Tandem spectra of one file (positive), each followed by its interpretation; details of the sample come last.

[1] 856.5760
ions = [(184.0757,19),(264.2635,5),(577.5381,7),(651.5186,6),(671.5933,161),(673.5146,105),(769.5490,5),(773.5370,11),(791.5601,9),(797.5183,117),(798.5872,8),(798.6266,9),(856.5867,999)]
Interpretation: Tentatively the lipid PC 40:6 (C48H84NO8P, [M+Na]+). A better scan would help confirm this. RT 410 s.
Peaks: m/z 184.0757 C12H10NO+; m/z 577.5381 C41H69O+; m/z 856.5867 C48H84NNaO8P+ precursor

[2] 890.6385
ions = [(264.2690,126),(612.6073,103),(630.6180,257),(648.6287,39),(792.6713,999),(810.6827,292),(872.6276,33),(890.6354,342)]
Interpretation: Tentatively the lipid SHexCer 42:2;O2 (C48H91NO11S, [M+H]+). RT 408 s.
Peaks: m/z 264.2690 C18H34N+; m/z 630.6180 C42H80NO2+; m/z 792.6713 C48H90NO7+ (loss of H2O4S); m/z 810.6827 C48H92NO8+ (loss of SO3); m/z 890.6354 C48H92NO11S+ precursor

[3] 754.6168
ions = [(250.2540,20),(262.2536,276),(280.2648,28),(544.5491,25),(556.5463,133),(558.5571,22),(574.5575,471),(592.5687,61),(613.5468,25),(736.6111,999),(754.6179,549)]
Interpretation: Tentatively the lipid HexCer 38:2;O2 (C44H83NO8, [M+H]+). RT 417 s.
Peaks: m/z 262.2536 C18H32N+; m/z 556.5463 C38H70NO+; m/z 574.5575 C38H72NO2+; m/z 592.5687 C38H74NO3+; m/z 736.6111 C44H82NO7+ (loss of H2O); m/z 754.6179 C44H84NO8+ precursor

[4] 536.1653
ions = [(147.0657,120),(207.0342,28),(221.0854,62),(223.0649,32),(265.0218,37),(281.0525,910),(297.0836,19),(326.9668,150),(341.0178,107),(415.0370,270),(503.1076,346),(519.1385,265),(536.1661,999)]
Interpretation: Reads as siloxane background ion. RT 411 s.

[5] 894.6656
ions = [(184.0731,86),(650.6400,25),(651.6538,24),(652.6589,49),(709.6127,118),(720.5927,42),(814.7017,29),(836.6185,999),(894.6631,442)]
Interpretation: Best ion formula, uncertain: C48H94NO11S+. The selected precursor is its M+2 isotope peak. RT 421 s.

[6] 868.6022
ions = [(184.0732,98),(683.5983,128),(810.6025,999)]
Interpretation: Likely formula C48H86NO10P ([M+H]+, ion C48H87NO10P+). A better scan would help confirm this. RT 413 s.
Peaks: m/z 184.0732 C5H15NO4P+; m/z 683.5983 C45H79O4+; m/z 810.6025 C46H85NO8P+ (loss of C2H2O2)

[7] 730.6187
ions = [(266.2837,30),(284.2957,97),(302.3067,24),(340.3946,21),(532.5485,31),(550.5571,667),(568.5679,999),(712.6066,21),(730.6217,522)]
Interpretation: Likely the lipid HexCer 36:0;O2 (C42H83NO8, [M+H]+). RT 420 s.
Peaks: m/z 284.2957 C18H38NO+; m/z 550.5571 C36H72NO2+; m/z 568.5679 C36H74NO3+; m/z 730.6217 C42H84NO8+ precursor

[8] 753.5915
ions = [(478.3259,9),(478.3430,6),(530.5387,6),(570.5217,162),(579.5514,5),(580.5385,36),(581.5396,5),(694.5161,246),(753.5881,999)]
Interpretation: Likely the lipid SM 36:1;O2 (C41H83N2O6P, [M+Na]+). RT 395 s.
Peaks: m/z 694.5161 C38H74NNaO6P+ (loss of C3H9N); m/z 753.5881 C41H83N2NaO6P+ precursor

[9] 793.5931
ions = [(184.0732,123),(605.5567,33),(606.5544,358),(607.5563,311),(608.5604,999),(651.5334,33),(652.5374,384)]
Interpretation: Tentatively the lipid PC O-38:6 (C46H82NO7P, [M+H]+). The selected precursor is its M+1 isotope peak. RT 388 s.

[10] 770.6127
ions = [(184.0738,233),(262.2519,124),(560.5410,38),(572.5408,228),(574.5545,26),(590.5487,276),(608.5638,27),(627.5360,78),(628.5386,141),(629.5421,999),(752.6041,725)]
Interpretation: The ion is C44H84NO9+. Likely class: Sphingolipids. A better scan would help confirm this. RT 407 s.
Peaks: m/z 262.2519 C18H32N+; m/z 572.5408 C38H70NO2+; m/z 590.5487 C38H72NO3+; m/z 627.5360 C41H71O4+; m/z 752.6041 C44H82NO8+ (loss of H2O)

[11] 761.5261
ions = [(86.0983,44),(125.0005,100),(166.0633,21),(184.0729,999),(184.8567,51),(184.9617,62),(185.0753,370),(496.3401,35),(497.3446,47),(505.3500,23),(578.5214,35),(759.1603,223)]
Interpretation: Likely the lipid SM 38:8;O3 (C43H73N2O7P, [M+H]+). RT 404 s.
Peaks: m/z 125.0005 C2H6O4P+; m/z 184.0729 C5H15NO4P+

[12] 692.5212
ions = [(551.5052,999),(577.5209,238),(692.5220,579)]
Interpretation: Tentatively the lipid PE 32:0 (C37H74NO8P, [M+H]+). RT 404 s.
Peaks: m/z 551.5052 C35H67O4+; m/z 692.5220 C37H75NO8P+ precursor

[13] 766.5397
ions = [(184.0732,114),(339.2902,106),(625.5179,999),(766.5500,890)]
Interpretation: The ion is C43H77NO8P+. RT 392 s.

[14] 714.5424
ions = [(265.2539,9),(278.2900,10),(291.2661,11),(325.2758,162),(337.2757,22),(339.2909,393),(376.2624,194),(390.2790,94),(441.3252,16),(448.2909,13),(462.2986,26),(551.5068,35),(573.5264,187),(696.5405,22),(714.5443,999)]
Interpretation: Best ion formula, uncertain: C40H77NO7P+. RT 419 s.
Peaks: m/z 325.2758 C20H37O3+; m/z 337.2757 C21H37O3+; m/z 339.2909 C21H39O3+; m/z 462.2986 C23H45NO6P+; m/z 573.5264 C38H69O3+; m/z 714.5443 C40H77NO7P+ precursor

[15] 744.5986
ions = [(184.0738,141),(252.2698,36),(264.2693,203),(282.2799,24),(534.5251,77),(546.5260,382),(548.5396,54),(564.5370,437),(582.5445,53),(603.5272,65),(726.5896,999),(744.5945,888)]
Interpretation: Tentatively the lipid HexCer 36:1;O3 (C42H81NO9, [M+H]+). RT 397 s.
Peaks: m/z 264.2693 C18H34N+; m/z 534.5251 C35H68NO2+; m/z 546.5260 C36H68NO2+; m/z 548.5396 C36H70NO2+; m/z 564.5370 C36H70NO3+; m/z 582.5445 C36H72NO4+; m/z 726.5896 C42H80NO8+ (loss of H2O); m/z 744.5945 C42H82NO9+ precursor

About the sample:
Sample origin: Mus musculus
Study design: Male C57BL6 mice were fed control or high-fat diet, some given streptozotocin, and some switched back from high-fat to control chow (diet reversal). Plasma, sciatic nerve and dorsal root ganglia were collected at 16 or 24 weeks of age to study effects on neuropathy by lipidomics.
Treatment: control diet
Material: dorsal root ganglia
Time: 24 weeks of age
Strain: C57BL/6
Data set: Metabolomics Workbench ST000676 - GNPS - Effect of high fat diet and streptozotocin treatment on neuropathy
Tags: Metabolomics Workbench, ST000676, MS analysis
